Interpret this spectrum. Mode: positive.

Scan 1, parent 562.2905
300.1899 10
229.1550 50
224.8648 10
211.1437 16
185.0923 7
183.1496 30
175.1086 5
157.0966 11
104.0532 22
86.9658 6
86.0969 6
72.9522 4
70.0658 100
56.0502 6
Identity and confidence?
The ion is C24H44N5O8S+. A better scan would help confirm this. Retention 1.6 min.
Assigned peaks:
  229.1550: C11H21N2O3+
  211.1437: C11H19N2O2+
  185.0923: C8H13N2O3+
  183.1496: C10H19N2O+
  175.1086: C7H15N2O3+
  157.0966: C7H13N2O2+
  104.0532: C4H10NS+
  86.0969: C5H12N+
  70.0658: C4H8N+
  56.0502: C3H6N+

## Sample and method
Organisms in the study include: Botrytis cinerea, Bacillus subtilis
Mass spectrometer: Q Exactive HF
Method: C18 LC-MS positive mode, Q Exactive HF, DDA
Project: Botrytis-Bacillus - Interaction
